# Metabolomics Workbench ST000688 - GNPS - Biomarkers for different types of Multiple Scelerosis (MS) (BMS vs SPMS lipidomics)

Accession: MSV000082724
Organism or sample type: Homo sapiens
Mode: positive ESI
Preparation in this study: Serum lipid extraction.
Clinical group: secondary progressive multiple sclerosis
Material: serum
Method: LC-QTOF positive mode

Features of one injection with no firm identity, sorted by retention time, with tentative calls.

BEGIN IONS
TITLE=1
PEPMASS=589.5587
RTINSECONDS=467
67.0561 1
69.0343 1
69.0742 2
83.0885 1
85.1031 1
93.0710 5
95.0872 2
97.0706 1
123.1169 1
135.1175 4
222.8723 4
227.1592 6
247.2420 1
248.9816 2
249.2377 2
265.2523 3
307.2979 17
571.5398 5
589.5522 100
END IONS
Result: Tentative composition C39H73O3+. Confidence 0.76.
Ranked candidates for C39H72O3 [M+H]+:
19-(hydroxymethyl)octatriaconta-9,29-diene-18,21-dione, CCCCCCCCC=CCCCCCCCC(=O)CC(CO)C(=O)CCCCCCCC=CCCCCCCCC 0.13
not listed 0.87
Peak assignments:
589.5522 = precursor
571.5398 = C39H71O2+ (loss of H2O)
307.2979 = C21H39O+
265.2523 = C18H33O+
247.2420 = C18H31+
135.1175 = C10H15+
123.1169 = C9H15+
69.0343 = C4H5O+

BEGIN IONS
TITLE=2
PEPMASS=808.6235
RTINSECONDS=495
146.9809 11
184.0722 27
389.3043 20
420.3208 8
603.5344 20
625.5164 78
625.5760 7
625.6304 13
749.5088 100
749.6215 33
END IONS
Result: Tentative composition C47H87NO7P+. A better scan would help confirm this. Confidence 0.73.
Peak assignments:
625.6304 = C44H81O+
603.5344 = C39H71O4+
420.3208 = C22H47NO4P+
389.3043 = C25H41O3+
184.0722 = C5H15NO4P+

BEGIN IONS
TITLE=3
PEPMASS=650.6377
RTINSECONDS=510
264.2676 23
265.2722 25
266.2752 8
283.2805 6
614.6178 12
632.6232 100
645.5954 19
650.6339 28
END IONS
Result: Tentative composition C42H82NO3+. The selected precursor is its M+2 isotope peak.

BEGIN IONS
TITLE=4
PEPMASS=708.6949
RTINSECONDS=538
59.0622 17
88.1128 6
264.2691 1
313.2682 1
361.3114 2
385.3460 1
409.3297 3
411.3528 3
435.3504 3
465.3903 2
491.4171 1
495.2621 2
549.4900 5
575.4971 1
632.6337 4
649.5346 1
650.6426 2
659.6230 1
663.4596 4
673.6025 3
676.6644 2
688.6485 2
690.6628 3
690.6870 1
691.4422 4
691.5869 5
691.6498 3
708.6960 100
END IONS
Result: Precursor loses CH4O to 676.6644. Low-mass fragments fit 88.1128 C5H14N+.

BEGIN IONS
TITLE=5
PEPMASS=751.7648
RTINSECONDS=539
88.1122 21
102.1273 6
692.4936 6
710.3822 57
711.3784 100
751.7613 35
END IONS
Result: Low-mass fragments fit 102.1273 C6H16N+, 88.1122 C5H14N+.

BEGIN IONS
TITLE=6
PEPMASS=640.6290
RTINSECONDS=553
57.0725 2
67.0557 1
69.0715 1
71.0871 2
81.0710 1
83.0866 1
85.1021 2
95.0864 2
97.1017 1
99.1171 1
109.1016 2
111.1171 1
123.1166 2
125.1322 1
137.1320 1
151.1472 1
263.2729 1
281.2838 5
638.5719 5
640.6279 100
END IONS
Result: Low-mass fragments fit 137.1320 C10H17+, 125.1322 C9H17+, 123.1166 C9H15+, 111.1171 C8H15+, 109.1016 C8H13+, 99.1171 C7H15+, 97.1017 C7H13+, 95.0864 C7H11+, 85.1021 C6H13+.

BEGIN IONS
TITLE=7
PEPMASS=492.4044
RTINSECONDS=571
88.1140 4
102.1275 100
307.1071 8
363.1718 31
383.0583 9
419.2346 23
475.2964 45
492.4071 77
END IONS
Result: Tentative composition C30H54NO4+. The call may need more than this one scan. Confidence 0.65.

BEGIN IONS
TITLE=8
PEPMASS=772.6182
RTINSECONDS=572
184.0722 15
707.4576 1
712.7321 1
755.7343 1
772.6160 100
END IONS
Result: C44H87NO7P+; most likely C44H86NO7P as [M+H]+. No structure assigned. Confidence 0.82.
Peak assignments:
772.6160 = precursor
184.0722 = C5H15NO4P+
